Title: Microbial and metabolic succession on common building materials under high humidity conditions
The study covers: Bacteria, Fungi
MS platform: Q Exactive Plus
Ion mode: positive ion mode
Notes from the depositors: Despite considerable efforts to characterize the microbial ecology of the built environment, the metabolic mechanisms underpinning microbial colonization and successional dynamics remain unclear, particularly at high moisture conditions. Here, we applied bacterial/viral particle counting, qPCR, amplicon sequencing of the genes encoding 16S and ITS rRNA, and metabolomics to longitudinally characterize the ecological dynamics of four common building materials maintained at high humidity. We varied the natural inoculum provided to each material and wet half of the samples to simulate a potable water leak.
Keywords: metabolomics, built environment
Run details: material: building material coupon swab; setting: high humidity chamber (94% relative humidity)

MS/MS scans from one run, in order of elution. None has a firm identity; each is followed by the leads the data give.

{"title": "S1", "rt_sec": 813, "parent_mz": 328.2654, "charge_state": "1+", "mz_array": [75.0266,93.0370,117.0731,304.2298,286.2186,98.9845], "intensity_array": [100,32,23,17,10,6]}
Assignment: Formula candidates: C19H38NOS+ (score 0.41, explains 62%).

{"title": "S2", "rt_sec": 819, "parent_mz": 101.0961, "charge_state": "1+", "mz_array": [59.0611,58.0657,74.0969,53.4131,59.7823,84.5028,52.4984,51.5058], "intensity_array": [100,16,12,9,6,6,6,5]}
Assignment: Best ion formula, uncertain: C6H13O+. A better scan would help confirm this. Much of the strong signal is not assigned to this ion.

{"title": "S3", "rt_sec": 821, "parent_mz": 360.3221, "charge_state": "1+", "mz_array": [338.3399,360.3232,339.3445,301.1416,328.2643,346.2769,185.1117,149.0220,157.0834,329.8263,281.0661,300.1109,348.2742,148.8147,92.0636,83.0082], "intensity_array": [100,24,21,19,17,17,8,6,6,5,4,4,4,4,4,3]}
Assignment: Composition C22H43NNaO+; not identified further. Another ion of the same compound would help confirm this. Much of the strong signal is not assigned to this ion.

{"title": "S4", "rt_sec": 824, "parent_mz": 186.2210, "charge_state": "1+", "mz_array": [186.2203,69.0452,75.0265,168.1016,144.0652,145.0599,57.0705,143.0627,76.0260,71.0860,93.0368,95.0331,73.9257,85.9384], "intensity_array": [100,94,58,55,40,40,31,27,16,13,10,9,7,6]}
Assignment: Composition C12H28N+; not identified further. A better scan would help confirm this. Much of the strong signal is not assigned to this ion.

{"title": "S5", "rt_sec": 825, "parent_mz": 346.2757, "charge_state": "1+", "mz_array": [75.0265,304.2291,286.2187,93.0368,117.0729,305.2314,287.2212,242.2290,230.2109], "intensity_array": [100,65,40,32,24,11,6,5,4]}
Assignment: Formula candidates: C19H40NO2S+ (score 0.11, explains 81%). Precursor loses C3H6 to 304.2291.

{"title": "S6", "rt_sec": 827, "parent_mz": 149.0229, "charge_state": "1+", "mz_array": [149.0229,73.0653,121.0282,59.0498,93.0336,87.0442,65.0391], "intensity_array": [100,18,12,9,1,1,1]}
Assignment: Composition C8H5O3+; not identified further.

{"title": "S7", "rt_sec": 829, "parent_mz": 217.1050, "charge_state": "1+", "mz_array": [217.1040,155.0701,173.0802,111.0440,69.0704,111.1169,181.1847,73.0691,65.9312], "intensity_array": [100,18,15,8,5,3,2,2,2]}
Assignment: Unassigned.

{"title": "S8", "rt_sec": 830, "parent_mz": 294.1534, "charge_state": "1+", "mz_array": [157.0491,129.0180,115.0390,90.9769,258.2025], "intensity_array": [100,16,16,5,3], "ann": ["C7H9O4+ (loss of C5H15NO3)","C5H5O4+ (loss of C7H19NO3)","C5H7O3+ (loss of C7H17NO4)","",""]}
Assignment: Likely Triethyl citrate, CCOC(=O)CC(O)(CC(=O)OCC)C(=O)OCC (C12H20O7, [M+NH4]+). (p = 0.86).
Ranked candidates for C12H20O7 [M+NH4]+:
- Triethyl citrate, CCOC(=O)CC(O)(CC(=O)OCC)C(=O)OCC: 0.86
- not listed: 0.14

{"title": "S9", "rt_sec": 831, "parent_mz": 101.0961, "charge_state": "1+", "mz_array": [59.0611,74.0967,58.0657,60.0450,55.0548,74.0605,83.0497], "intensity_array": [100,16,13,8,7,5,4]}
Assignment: Best ion formula, uncertain: C6H13O+. A better scan would help confirm this. Much of the strong signal is not assigned to this ion.

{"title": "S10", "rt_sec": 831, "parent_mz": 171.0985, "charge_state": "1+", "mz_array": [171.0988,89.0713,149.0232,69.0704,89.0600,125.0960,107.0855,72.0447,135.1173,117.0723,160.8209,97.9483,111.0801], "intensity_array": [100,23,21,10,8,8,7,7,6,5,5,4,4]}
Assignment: Low-mass fragments fit 89.0600 C4H9O2+. Possible markers: 89.0600 (polyethylene glycol unit).

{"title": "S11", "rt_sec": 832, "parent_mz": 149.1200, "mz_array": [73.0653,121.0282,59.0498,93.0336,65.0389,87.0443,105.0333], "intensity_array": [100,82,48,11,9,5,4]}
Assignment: No annotation.

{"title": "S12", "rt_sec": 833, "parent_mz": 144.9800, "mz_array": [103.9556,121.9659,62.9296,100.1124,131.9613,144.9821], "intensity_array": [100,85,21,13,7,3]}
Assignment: Likely inorganic or metal-containing ion. (p = 0.80)

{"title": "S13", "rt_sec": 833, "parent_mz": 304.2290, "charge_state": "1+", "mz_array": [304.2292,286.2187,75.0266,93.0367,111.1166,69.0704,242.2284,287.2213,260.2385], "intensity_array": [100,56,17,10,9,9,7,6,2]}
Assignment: Formula candidates: C16H34NO2S+ (score 0.44, explains 72%). Precursor loses H2O to 286.2187. Low-mass fragments fit 111.1166 C8H15+, 69.0704 C5H9+.

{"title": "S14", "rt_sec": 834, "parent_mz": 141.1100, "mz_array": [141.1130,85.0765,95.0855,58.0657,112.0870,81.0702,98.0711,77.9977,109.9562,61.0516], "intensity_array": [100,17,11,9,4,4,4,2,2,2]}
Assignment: Low-mass fragments fit 58.0657 C3H8N+.

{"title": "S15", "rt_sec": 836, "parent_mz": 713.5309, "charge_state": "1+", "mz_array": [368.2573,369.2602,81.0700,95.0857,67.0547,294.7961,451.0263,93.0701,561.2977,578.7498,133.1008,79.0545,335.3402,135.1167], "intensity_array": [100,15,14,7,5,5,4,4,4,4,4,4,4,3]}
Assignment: Formula candidates: C39H73N2O9+ (score 0.12, explains 77%). Low-mass fragments fit 95.0857 C7H11+, 81.0700 C6H9+, 67.0547 C5H7+.

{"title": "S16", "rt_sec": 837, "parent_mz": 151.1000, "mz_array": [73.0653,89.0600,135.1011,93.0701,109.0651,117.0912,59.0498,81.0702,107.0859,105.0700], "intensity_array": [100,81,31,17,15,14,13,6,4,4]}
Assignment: Low-mass fragments fit 109.0651 C7H9O+, 93.0701 C7H9+, 81.0702 C6H9+.

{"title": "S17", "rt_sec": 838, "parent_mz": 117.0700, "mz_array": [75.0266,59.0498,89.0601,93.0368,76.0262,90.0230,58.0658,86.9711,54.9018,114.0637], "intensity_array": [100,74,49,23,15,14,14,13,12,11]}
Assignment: Best ion formula, uncertain: C9H9+. Another ion of the same compound would help confirm this. Much of the strong signal is not assigned to this ion.

{"title": "S18", "rt_sec": 841, "parent_mz": 102.1277, "charge_state": "1+", "mz_array": [102.1278,74.0969,58.0656,60.0449,59.0608,59.0735,72.0811,81.1064,84.0480], "intensity_array": [100,15,8,2,1,1,1,1,1], "ann": ["C6H16N+ (precursor)","C4H12N+ (loss of C2H4)","C3H8N+ (loss of C3H8)","","","","C4H10N+ (loss of C2H6)","",""]}
Assignment: Ion C6H16N+, likely [M+H]+ of C6H15N; structure open. (p = 0.89).
Ranked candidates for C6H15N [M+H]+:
- Triethylamine, CCN(CC)CC: 0.44
- not listed: 0.56

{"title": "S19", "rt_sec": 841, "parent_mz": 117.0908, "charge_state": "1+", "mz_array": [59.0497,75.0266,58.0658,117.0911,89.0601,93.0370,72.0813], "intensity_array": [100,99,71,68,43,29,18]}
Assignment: Best ion formula, uncertain: C6H13O2+. May be an in-source fragment. Much of the strong signal is not assigned to this ion.

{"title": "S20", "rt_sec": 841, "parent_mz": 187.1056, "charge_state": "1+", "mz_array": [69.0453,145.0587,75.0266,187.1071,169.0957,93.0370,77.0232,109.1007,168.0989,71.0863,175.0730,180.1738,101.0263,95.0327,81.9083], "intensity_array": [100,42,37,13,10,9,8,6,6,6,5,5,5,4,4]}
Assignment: Precursor loses H2O to 169.0957, C3H6 to 145.0587. Low-mass fragments fit 109.1007 C8H13+, 77.0232 C2H5O3+.

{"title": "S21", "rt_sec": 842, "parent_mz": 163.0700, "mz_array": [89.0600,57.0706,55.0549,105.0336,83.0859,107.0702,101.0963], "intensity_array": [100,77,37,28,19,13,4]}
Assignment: Formula candidates: C5H11N2O4+ (score 0.33, explains 66%). Low-mass fragments fit 107.0702 C4H11O3+, 89.0600 C4H9O2+. Possible markers: 89.0600 (polyethylene glycol unit).

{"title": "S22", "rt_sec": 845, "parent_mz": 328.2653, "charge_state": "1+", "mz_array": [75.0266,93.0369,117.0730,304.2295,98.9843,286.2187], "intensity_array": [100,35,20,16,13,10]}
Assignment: Formula candidates: C19H38NOS+ (score 0.41, explains 68%). Precursor loses C3H6 to 286.2187.
